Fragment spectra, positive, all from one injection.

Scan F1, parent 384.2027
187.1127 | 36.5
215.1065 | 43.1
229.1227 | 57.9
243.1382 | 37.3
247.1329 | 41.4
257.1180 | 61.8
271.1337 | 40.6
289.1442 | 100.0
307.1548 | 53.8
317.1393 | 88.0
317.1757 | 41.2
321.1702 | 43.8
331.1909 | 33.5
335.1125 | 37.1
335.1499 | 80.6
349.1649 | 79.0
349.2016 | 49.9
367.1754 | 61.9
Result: Reads as metal adduct ion. Retention 273 s.

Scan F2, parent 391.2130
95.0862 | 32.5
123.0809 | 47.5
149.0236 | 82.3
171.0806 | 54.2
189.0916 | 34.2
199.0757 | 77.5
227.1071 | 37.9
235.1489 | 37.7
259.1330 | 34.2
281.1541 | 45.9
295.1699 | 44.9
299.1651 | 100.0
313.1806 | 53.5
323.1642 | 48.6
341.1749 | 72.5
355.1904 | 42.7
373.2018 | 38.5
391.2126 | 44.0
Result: Reads as calcium adduct ion (CaC16H36N4O2Cl+). Retention 280 s.

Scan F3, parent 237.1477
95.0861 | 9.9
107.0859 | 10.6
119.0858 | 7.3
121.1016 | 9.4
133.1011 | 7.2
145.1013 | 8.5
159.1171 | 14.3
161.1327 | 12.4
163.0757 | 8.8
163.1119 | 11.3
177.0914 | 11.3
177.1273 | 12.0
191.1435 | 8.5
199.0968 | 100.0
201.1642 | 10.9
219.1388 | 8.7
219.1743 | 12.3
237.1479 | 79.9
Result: Mass differences fit C2H4O2 to 177.1273. Low-mass fragments fit 161.1327 C12H17+, 159.1171 C12H15+, 145.1013 C11H13+, 133.1011 C10H13+, 121.1016 C9H13+, 119.0858 C9H11+, 107.0859 C8H11+, 95.0861 C7H11+. Retention 282 s.

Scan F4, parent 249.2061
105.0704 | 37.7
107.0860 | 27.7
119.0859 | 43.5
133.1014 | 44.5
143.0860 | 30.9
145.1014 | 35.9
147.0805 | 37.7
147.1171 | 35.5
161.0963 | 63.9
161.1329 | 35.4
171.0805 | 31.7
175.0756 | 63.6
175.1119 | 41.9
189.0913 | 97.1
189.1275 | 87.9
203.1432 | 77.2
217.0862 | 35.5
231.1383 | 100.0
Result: Ion formula probably C13H29O4+. This scan alone may not settle the call. Some main peaks are unassigned, so the spectrum may be mixed. Retention 284 s.

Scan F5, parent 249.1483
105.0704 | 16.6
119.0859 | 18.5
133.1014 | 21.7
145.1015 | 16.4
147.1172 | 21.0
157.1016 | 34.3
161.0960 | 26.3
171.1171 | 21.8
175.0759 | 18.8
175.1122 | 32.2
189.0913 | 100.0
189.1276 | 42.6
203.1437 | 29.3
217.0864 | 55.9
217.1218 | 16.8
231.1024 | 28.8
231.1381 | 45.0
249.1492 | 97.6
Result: C15H21O3+; most likely C15H20O3 as [M+H]+. No structure assigned. Retention 288 s.
Fragment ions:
249.1492 = C15H21O3+ precursor
231.1381 = C15H19O2+ loss of H2O
203.1437 = C14H19O+ loss of CH2O2
189.1276 = C13H17O+ loss of C2H4O2
189.0913 = C12H13O2+ loss of C3H8O
175.1122 = C12H15O+ loss of C3H6O2
175.0759 = C11H11O2+ loss of C4H10O
171.1171 = C13H15+ loss of C2H6O3
161.0960 = C11H13O+ loss of C4H8O2
157.1016 = C12H13+ loss of C3H8O3
147.1172 = C11H15+ loss of C4H6O3
145.1015 = C11H13+ loss of C4H8O3
133.1014 = C10H13+ loss of C5H8O3
119.0859 = C9H11+ loss of C6H10O3
105.0704 = C8H9+ loss of C7H12O3

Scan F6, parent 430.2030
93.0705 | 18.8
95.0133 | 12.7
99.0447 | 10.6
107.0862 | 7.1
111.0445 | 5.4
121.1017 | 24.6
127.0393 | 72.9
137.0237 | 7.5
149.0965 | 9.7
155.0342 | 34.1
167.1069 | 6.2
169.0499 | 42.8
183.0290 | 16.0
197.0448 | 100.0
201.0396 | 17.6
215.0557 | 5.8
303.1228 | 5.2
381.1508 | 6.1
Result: Low-mass fragments fit 121.1017 C9H13+, 111.0445 C6H7O2+, 107.0862 C8H11+, 99.0447 C5H7O2+, 95.0133 C5H3O2+, 93.0705 C7H9+. Retention 297 s.

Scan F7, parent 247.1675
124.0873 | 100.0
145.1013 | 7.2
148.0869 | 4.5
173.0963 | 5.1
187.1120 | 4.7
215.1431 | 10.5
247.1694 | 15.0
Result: Possibly a dimer of the ion at 124.0873. Mass differences fit CH4O to 215.1431. Low-mass fragments fit 145.1013 C11H13+, 124.0873 C6H10N3+. Retention 311 s.

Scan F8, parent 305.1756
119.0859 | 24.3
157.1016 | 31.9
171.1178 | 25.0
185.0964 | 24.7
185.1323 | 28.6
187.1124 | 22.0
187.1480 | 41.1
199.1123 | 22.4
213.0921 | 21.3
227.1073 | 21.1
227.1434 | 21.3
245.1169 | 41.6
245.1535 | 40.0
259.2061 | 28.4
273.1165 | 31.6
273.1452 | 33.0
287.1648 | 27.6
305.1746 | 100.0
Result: Composition C18H25O4+; not identified further. Retention 313 s.
Fragment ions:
305.1746 = C18H25O4+ precursor
287.1648 = C18H23O3+ loss of H2O
227.1434 = C16H19O+ loss of C2H6O3
227.1073 = C15H15O2+ loss of C3H10O2
199.1123 = C14H15O+ loss of C4H10O3
187.1480 = C14H19+ loss of C4H6O4
187.1124 = C13H15O+ loss of C5H10O3
185.0964 = C13H13O+ loss of C5H12O3
171.1178 = C13H15+ loss of C5H10O4
157.1016 = C12H13+ loss of C6H12O4
119.0859 = C9H11+ loss of C9H14O4

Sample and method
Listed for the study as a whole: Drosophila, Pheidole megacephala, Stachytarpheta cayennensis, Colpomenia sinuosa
Mass spectrometer: Q Exactive
This injection: material: seawater dissolved organic matter; latitude and longitude as deposited: 21.63 N, 158.04 W; method: C18 reverse phase, positive mode, Q Exactive; extract: methanol (100%)
Project: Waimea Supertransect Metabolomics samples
